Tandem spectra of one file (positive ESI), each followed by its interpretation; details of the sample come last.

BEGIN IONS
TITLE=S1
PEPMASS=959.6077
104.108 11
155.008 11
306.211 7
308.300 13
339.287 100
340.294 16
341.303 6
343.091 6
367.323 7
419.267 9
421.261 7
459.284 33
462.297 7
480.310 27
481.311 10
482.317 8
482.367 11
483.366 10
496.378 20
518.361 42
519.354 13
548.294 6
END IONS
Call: Likely the lipid LPE 18:1 (C23H46NO7P, [2M+H]+). This ion alone may not settle the call. Retention 6.4 min.
Peak formulas, by exact mass: m/z 341.303 C21H41O3+; m/z 339.287 C21H39O3+; m/z 155.008 C5H3N2O4+; m/z 104.108 C5H14NO+

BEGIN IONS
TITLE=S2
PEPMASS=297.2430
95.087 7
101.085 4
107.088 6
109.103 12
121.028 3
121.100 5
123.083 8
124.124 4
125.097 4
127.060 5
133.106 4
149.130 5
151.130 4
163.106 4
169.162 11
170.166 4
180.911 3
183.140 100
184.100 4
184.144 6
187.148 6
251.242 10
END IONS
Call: C18H33O3+; most likely C18H32O3 as [M+H]+. No structure assigned. Retention 6.5 min.
Peak formulas, by exact mass: m/z 183.140 C11H19O2+; m/z 125.097 C8H13O+; m/z 121.100 C9H13+; m/z 109.103 C8H13+; m/z 95.087 C7H11+

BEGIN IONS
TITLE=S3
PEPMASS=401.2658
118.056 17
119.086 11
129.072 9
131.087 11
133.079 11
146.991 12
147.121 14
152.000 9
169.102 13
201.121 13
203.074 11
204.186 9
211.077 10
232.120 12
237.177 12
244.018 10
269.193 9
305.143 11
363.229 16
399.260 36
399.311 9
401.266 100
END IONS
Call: Low-mass fragments fit 169.102 C13H13+, 119.086 C9H11+. No confident formula. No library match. Retention 6.6 min.

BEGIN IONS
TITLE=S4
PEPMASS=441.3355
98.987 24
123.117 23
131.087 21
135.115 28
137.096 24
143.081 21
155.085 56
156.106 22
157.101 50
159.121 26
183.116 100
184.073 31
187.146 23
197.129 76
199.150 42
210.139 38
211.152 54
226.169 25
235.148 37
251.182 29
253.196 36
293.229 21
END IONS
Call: Low-mass fragments fit 157.101 C12H13+, 123.117 C9H15+. No confident formula. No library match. Retention 6.8 min.

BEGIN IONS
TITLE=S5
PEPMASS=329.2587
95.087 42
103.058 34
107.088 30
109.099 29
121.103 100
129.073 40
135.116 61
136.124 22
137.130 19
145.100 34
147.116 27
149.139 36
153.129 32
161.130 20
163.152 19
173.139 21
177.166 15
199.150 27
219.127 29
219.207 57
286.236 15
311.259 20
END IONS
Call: Low-mass fragments fit 153.129 C10H17O+, 95.087 C7H11+. No confident formula. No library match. Retention 6.8 min.

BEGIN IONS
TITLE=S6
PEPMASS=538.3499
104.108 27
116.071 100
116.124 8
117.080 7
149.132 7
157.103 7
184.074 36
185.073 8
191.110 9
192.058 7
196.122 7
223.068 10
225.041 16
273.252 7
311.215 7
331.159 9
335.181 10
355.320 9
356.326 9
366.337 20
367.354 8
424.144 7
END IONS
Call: Tentative composition C26H53NO8P+. Retention 6.9 min.
Peak formulas, by exact mass: m/z 366.337 C23H44NO2+; m/z 355.320 C22H43O3+; m/z 184.074 C5H15NO4P+; m/z 149.132 C11H17+; m/z 116.071 C5H10NO2+; m/z 104.108 C5H14NO+

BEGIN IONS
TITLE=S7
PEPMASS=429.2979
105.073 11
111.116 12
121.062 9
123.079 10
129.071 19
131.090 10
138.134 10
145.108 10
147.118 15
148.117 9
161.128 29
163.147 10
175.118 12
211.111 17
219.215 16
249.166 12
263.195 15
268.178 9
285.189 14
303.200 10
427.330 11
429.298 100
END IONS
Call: Ion formula C25H42NaO4+; adduct and structure open. This ion alone may not settle the call. Retention 7.4 min.

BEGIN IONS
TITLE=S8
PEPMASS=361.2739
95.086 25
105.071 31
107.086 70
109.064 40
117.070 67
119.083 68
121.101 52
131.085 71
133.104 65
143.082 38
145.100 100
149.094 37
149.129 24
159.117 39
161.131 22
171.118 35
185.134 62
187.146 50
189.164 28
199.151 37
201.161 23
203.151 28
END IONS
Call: Ion formula C23H37O3+; adduct and structure open. Retention 7.5 min.

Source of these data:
Source: Oculina patagonica
MS platform: maXis
Setting: 20 °C
Material: coral tissue
Method: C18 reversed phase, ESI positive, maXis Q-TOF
Treatment: coral with the two vibrios in the same membrane
Study: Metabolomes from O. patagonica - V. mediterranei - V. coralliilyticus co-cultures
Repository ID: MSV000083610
